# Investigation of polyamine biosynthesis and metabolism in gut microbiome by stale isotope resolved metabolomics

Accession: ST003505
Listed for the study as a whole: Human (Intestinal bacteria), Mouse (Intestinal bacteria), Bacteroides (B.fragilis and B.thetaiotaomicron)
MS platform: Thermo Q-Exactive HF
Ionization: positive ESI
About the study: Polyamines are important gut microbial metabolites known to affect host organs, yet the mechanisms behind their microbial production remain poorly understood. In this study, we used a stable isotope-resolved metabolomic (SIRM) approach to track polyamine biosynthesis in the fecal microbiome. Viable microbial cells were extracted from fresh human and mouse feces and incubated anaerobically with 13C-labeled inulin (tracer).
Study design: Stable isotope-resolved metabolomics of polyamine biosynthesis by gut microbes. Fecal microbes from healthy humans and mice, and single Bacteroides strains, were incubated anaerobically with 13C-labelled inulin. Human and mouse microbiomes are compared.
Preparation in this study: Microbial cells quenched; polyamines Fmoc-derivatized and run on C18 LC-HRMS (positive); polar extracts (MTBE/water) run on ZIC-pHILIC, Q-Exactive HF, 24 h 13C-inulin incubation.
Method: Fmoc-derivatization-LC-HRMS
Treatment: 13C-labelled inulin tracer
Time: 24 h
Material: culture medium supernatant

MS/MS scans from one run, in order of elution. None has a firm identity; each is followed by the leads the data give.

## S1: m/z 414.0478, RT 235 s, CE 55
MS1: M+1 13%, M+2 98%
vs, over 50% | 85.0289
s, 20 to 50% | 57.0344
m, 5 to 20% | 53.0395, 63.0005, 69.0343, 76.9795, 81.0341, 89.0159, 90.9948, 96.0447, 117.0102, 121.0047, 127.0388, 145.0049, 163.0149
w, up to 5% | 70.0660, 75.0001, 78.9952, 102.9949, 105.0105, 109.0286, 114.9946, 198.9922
[M+NH4]+ of C12H19Cl3O8; probably Sucralose, OCC1OC(OC2(CCl)OC(CCl)C(O)C2O)C(O)C(O)C1Cl or a near isomer. Class: Organooxygen compounds.
Chance of each structure for C12H19Cl3O8 [M+NH4]+: OCC1OC(CCl)(OC2OC(CCl)C(Cl)C(O)C2O)C(O)C1O, p=0.07; Sucralose, OCC1OC(OC2(CCl)OC(CCl)C(O)C2O)C(O)C(O)C1Cl, p=0.05; OC1C(CCl)OC(OC2(CCl)OC(CCl)C(O)C2O)C(O)C1O, p=0.04; none of these, p=0.84

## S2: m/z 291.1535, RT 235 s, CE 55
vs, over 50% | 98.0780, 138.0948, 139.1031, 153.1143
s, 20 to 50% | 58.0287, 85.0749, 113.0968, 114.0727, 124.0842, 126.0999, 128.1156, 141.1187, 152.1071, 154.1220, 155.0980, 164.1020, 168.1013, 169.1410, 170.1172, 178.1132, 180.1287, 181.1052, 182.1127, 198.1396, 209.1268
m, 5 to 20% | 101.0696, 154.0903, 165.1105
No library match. Formula: undetermined. Small ions: 152.1071 C9H14NO+, 58.0287 C2H4NO+.

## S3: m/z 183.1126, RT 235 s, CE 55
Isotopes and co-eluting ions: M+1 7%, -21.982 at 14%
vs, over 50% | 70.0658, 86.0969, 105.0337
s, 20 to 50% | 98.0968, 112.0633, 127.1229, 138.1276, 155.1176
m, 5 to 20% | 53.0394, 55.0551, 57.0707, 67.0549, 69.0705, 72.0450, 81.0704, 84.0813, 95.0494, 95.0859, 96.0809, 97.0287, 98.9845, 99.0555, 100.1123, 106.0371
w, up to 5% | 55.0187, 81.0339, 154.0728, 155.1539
Peaks explained: 105.0337 C7H5O+, 70.0658 C4H8N+. Likely formula C9H14N2O2 ([M+H]+, ion C9H15N2O2+).

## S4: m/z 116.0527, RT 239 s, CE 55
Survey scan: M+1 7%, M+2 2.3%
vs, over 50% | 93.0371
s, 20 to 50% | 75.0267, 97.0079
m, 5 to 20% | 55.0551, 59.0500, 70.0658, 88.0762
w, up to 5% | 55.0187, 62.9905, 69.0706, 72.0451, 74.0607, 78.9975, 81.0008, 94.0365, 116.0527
Fragments: 75.0267 C3H7S+, 70.0658 C4H8N+, 55.0551 C4H7+. Ion formula probably C5H10NS+. Much of the strong signal is not assigned to this ion.

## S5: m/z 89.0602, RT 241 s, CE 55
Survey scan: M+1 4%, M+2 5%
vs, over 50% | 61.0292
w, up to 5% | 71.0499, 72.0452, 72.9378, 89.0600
Likely formula C4H8O2 ([M+H]+, ion C4H9O2+).
Chance of each structure for C4H8O2 [M+H]+: Ethyl acetate, CCOC(C)=O, p=0.41; 2-methoxy-3-methyloxirane, COC1OC1C, p=0.05; 2-methyloxetan-2-ol, CC1(O)CCO1, p=0.04; none of these, p=0.50

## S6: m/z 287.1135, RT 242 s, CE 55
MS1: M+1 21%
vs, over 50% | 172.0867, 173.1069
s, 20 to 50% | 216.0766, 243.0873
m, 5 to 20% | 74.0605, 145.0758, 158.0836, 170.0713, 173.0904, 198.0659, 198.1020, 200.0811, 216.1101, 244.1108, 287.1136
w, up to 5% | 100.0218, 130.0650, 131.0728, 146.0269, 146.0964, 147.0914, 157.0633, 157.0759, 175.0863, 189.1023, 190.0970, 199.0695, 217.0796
[M+H]+ of C14H14N4O3, probably 10-(2-hydroxyethyl)-7,8-dimethylbenzo[g]pteridine-2,4-dione, Cc1cc2nc3c(=O)[nH]c(=O)nc-3n(CCO)c2cc1C.
Chance of each structure for C14H14N4O3 [M+H]+: 10-(2-hydroxyethyl)-7,8-dimethylbenzo[g]pteridine-2,4-dione, Cc1cc2nc3c(=O)[nH]c(=O)nc-3n(CCO)c2cc1C, p=0.76; none of these, p=0.24

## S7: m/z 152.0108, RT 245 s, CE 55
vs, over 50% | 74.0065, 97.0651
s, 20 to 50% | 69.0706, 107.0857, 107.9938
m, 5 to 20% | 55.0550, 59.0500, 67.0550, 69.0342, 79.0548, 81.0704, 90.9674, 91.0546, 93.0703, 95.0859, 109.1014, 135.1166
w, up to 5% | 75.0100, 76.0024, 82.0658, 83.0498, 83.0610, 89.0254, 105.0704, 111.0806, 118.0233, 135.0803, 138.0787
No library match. Formula: undetermined.

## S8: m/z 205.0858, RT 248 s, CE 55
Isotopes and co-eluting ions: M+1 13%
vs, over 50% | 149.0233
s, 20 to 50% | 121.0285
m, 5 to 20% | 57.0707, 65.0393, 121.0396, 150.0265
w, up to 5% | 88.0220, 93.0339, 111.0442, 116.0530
[M+H-H2O]+ of C12H14O4; probably Monobutyl phthalate, CCCCOC(=O)c1ccccc1C(=O)O or a near isomer. Class: Benzene and substituted derivatives.
Chance of each structure for C12H14O4 [M+H-H2O]+: Monobutyl phthalate, CCCCOC(=O)c1ccccc1C(=O)O, p=0.35; none of these, p=0.65

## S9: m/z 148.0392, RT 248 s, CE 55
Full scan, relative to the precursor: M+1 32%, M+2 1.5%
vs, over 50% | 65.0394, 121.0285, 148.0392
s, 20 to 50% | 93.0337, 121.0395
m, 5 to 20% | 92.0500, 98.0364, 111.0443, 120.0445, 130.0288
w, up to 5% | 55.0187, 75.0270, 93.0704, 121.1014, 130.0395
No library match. Formula: undetermined. Losses from the precursor: H2O to 130.0288, HCN to 121.0285. Small ions: 93.0337 C6H5O+, 92.0500 C6H6N+.

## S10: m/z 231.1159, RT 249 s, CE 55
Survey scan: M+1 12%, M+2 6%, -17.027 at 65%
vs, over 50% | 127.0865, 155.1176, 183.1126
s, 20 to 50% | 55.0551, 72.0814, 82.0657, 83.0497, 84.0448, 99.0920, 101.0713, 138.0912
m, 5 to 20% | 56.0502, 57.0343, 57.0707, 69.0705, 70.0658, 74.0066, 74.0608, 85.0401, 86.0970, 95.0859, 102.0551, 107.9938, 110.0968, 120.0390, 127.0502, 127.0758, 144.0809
Likely formula C10H18N2O2S ([M+H]+, ion C10H19N2O2S+).
Chance of each structure for C10H18N2O2S [M+H]+: 3-(2-methylsulfanylethyl)-6-propan-2-ylpiperazine-2,5-dione, CSCCC1NC(=O)C(C(C)C)NC1=O, p=0.22; none of these, p=0.78

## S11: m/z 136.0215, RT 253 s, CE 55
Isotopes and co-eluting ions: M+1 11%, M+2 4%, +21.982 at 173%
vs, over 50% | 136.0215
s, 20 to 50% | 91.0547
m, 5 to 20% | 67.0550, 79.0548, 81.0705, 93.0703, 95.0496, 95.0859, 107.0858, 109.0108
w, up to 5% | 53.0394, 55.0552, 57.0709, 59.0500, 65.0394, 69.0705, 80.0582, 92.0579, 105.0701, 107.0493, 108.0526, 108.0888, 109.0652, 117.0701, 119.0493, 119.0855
Fragments: 109.0108 C6H5S+, 65.0394 C5H5+. Ion formula probably C7H6NS+.

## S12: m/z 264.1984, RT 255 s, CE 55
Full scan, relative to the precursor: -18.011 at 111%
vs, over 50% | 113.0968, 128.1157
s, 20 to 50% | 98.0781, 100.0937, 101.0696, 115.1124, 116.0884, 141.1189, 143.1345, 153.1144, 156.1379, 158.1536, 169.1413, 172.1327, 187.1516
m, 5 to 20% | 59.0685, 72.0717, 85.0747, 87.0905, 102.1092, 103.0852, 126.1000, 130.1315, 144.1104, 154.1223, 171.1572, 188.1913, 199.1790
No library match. Formula: undetermined.

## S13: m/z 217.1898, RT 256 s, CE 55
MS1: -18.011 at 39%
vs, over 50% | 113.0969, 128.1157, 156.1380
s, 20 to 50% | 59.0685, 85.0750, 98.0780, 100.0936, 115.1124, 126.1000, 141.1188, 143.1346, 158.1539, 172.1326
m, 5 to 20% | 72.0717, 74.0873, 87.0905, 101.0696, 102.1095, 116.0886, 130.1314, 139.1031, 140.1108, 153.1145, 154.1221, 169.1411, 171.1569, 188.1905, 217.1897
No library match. Formula: undetermined. Losses from the precursor: C2H7N to 172.1326. Small ions: 158.1539 C9H20NO+.

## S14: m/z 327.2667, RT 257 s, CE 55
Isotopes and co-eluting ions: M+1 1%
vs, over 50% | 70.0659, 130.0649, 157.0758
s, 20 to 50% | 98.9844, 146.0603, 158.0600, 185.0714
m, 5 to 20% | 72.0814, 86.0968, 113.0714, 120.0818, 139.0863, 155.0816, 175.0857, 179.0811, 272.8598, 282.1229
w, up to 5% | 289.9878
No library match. Formula: undetermined. Small ions: 113.0714 C5H9N2O+, 86.0968 C5H12N+.

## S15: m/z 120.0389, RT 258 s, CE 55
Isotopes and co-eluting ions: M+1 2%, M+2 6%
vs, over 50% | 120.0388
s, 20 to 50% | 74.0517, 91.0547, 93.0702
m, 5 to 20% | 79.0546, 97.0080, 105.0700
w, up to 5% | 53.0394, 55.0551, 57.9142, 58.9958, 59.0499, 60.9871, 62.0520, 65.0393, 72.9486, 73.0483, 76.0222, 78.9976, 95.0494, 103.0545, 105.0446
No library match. Formula: undetermined.

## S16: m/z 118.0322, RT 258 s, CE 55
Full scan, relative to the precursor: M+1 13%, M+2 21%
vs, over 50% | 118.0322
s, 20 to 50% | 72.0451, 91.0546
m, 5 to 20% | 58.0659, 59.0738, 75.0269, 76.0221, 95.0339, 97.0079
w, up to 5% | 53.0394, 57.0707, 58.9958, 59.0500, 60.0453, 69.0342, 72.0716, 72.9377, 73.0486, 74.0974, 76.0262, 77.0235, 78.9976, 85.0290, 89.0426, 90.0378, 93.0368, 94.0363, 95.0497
Ion formula probably C4H8NOS+. The call may need more than this one scan.

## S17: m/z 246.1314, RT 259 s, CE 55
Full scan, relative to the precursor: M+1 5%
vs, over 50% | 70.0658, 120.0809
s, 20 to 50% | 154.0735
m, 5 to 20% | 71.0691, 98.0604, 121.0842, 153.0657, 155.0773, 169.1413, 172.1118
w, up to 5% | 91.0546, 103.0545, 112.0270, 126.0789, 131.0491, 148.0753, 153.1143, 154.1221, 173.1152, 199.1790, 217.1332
[M+H]+ of C14H16N2O2; a weak lead is cyclo(L-Phe-D-Pro), O=C1NC(Cc2ccccc2)C(=O)N2CCCC12 or something close to it. What was isolated is the M+1 isotope of that ion.

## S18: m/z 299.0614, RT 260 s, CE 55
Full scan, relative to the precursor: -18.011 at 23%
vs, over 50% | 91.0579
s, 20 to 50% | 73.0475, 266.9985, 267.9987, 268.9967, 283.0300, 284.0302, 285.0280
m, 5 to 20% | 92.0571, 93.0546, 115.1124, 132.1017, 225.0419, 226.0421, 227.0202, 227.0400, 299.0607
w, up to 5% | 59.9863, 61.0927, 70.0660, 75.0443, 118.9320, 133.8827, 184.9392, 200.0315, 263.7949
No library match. Formula: undetermined. Small ions: 93.0546 C3H9O3+.

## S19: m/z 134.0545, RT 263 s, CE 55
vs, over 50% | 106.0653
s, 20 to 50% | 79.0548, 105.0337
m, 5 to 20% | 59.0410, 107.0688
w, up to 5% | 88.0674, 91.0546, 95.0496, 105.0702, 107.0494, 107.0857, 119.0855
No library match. Formula: undetermined. The spectrum may be mixed.
